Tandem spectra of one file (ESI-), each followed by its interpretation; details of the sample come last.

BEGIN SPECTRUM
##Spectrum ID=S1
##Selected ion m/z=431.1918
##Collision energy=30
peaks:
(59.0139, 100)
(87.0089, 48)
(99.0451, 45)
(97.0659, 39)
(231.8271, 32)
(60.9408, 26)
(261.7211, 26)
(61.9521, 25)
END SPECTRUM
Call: Tentative composition C20H31O10-. Confidence 0.83. The spectrum may be mixed. Eluted at 15.8 min.
Fragment ions: m/z 59.0139 C2H3O2-; m/z 87.0089 C3H3O3-; m/z 97.0659 C6H9O-; m/z 99.0451 C5H7O2-

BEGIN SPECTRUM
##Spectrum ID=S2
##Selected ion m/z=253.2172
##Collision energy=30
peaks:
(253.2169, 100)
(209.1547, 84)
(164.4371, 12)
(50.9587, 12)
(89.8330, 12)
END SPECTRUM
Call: Ion C16H29O2-, likely [M-H]- of C16H30O2; structure open. A better scan would help confirm this. Confidence 0.75. The spectrum may be mixed. Eluted at 15.8 min.
Fragment ions: m/z 209.1547 C13H21O2- loss of C3H8; m/z 253.2169 precursor

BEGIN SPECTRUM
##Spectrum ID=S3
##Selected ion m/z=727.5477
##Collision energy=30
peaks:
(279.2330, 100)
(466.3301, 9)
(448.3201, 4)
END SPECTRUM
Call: Tentatively the lipid PE O-36:3 (C41H78NO7P, [M-H]-). The selected precursor is its M+1 isotope peak. Confidence 0.60. Eluted at 15.8 min.

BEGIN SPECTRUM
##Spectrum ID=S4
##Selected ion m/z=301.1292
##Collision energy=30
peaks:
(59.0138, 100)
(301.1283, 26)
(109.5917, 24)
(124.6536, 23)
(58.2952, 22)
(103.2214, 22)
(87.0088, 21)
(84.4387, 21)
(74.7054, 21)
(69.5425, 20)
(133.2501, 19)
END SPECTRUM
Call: Ion formula C14H21O7-; adduct and structure open. Some main peaks are unassigned, so the spectrum may be mixed. The spectrum may be mixed. Eluted at 15.9 min.

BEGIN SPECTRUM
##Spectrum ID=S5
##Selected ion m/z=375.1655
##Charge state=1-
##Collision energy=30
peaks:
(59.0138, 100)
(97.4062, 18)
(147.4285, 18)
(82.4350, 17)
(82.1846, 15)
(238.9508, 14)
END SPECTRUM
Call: Ion formula C17H27O9-; adduct and structure open. A better scan would help confirm this. Confidence 0.94. Eluted at 15.8 min.
Fragment ions: m/z 59.0138 C2H3O2-

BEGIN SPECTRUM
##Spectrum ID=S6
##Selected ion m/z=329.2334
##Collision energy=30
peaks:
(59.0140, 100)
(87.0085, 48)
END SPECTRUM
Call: Tentative composition C18H33O5-. Confidence 0.68. The spectrum may be mixed. Eluted at 15.9 min.
Fragment ions: m/z 59.0140 C2H3O2-; m/z 87.0085 C3H3O3-

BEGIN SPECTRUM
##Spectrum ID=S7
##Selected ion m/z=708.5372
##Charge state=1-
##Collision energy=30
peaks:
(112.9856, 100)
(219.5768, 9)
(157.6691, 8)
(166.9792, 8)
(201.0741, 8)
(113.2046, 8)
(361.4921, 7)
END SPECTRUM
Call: Tentative composition C39H73F3NO6-. This ion alone may not settle the call. Confidence 0.61. Eluted at 15.9 min.
Fragment ions: m/z 112.9856 C2F3O2-; m/z 166.9792 C4HF2O5-

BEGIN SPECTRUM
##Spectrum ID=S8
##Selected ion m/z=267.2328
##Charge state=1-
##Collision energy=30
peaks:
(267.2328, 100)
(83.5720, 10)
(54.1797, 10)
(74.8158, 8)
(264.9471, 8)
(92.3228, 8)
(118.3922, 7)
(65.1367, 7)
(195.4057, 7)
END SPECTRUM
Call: Tentative composition C17H31O2-. A better scan would help confirm this. Eluted at 15.8 min.

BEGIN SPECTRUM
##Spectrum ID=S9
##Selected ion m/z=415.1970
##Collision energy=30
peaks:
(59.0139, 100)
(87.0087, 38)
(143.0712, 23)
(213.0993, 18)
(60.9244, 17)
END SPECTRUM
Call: Tentative composition C20H31O9-. Confidence 0.71. The spectrum may be mixed. Eluted at 15.8 min.
Fragment ions: m/z 59.0139 C2H3O2-; m/z 87.0087 C3H3O3-; m/z 143.0712 C7H11O3-

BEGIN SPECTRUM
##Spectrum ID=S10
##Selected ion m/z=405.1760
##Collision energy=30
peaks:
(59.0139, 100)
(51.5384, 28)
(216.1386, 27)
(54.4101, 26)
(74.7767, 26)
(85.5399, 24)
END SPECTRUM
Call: Ion formula C18H29O10-; adduct and structure open. A better scan would help confirm this. The spectrum may be mixed. Eluted at 15.8 min.

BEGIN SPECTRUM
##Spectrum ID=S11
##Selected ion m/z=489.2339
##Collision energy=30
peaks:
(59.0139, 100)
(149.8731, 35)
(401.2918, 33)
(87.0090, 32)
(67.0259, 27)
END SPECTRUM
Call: Tentative composition C23H37O11-. A better scan would help confirm this. Confidence 0.73. The spectrum may be mixed. Eluted at 15.9 min.
Fragment ions: m/z 59.0139 C2H3O2-; m/z 87.0090 C3H3O3-

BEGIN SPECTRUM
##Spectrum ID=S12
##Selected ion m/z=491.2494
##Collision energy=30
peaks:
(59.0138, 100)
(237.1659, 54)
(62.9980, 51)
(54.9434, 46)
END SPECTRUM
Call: Ion formula C23H39O11-; adduct and structure open. This ion alone may not settle the call. Eluted at 15.9 min.

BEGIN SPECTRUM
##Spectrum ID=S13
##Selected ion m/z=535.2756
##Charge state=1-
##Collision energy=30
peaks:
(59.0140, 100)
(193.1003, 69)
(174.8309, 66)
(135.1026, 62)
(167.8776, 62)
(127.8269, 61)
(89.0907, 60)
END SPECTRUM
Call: Tentative composition C25H43O12-. This ion alone may not settle the call. Some main peaks are unassigned, so the spectrum may be mixed. Eluted at 15.8 min.

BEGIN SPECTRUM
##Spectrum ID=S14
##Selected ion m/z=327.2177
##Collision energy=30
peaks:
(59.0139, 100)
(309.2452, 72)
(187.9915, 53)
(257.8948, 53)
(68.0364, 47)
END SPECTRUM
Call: Ion formula C18H31O5-; adduct and structure open. This ion alone may not settle the call. The spectrum may be mixed. Eluted at 15.8 min.

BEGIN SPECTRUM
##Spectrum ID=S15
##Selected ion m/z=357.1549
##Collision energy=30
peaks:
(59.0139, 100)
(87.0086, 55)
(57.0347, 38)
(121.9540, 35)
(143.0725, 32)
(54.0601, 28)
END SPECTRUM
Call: Ion formula C17H25O8-; adduct and structure open. A better scan would help confirm this. Confidence 0.95. The spectrum may be mixed. Eluted at 15.9 min.
Fragment ions: m/z 57.0347 C3H5O-; m/z 59.0139 C2H3O2-; m/z 87.0086 C3H3O3-

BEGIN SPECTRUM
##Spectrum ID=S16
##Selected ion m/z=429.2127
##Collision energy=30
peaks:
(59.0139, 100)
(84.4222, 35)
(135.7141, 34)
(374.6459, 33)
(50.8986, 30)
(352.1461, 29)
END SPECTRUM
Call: Ion formula C21H33O9-; adduct and structure open. A better scan would help confirm this. Some main peaks are unassigned, so the spectrum may be mixed. The spectrum may be mixed. Eluted at 15.9 min.

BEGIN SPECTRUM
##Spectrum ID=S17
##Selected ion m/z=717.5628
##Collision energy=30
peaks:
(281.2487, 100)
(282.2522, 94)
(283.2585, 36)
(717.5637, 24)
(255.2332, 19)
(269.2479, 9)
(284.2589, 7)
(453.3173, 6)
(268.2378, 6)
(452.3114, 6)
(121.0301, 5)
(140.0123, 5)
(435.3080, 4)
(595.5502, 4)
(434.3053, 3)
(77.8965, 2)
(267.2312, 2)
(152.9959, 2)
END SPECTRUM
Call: Ion formula C40H79NO7P-; adduct and structure open. The selected precursor is its M+1 isotope peak. Eluted at 15.9 min.

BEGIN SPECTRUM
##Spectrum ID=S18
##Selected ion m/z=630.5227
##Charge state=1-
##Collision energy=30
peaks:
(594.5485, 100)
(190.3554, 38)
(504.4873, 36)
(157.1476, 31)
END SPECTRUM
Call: Ion formula C37H73ClNO4-; adduct and structure open. This ion alone may not settle the call. Eluted at 15.8 min.

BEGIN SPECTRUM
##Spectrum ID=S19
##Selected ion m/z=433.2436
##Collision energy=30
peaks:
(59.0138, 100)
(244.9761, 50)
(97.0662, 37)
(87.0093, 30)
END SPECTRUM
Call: Tentative composition C21H37O9-. Confidence 0.65. The spectrum may be mixed. Eluted at 15.9 min.
Fragment ions: m/z 59.0138 C2H3O2-; m/z 87.0093 C3H3O3-; m/z 97.0662 C6H9O-

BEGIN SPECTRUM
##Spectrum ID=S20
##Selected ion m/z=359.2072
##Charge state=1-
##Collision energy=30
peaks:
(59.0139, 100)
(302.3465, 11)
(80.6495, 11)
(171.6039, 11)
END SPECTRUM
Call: Ion formula C18H31O7-; adduct and structure open. A better scan would help confirm this. Confidence 0.94. The spectrum may be mixed. Eluted at 15.8 min.
Fragment ions: m/z 59.0139 C2H3O2-

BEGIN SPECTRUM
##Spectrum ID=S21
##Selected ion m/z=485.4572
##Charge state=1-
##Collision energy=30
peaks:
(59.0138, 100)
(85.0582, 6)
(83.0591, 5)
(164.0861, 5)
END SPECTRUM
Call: Tentative composition C30H61O4-. Confidence 0.74. Eluted at 15.8 min.
Fragment ions: m/z 59.0138 C2H3O2-

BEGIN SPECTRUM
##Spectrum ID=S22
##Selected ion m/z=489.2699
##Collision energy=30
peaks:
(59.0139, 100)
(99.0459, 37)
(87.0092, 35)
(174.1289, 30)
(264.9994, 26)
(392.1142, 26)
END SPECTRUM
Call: Tentative composition C24H41O10-. This ion alone may not settle the call. Confidence 0.77. The spectrum may be mixed. Eluted at 15.9 min.
Fragment ions: m/z 59.0139 C2H3O2-; m/z 87.0092 C3H3O3-; m/z 99.0459 C5H7O2-

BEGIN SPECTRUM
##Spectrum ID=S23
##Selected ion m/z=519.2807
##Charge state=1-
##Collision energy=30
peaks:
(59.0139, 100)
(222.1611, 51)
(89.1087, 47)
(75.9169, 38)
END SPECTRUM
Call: Tentative composition C25H43O11-. This ion alone may not settle the call. Eluted at 15.9 min.

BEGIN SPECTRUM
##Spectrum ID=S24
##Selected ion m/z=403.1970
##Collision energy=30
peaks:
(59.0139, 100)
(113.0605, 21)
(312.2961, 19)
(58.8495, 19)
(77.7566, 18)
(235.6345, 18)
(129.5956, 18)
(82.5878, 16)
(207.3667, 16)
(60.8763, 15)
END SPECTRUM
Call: Tentative composition C19H31O9-. Some main peaks are unassigned, so the spectrum may be mixed. The spectrum may be mixed. Eluted at 15.8 min.

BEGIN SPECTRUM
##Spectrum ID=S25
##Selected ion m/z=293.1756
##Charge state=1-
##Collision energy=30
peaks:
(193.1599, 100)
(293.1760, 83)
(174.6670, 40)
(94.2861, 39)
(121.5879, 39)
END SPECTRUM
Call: Ion formula C17H25O4-; adduct and structure open. A better scan would help confirm this. Eluted at 15.8 min.

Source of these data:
Species: Caenorhabditis elegans
Instrument: Thermo Orbitrap ID-X Tribrid
Sample: genotype: wild type; method: negative mode lipidomics, C18; time: day 1 adult; material: whole worms (day 1 adults); medium: NGM plates with OP50, 51 mM NaCl; chromatography: Reversed phase; Thermo Accucore Vanquish C18+ UHPLC (100 x 2.1mm, 1.5um)
Project: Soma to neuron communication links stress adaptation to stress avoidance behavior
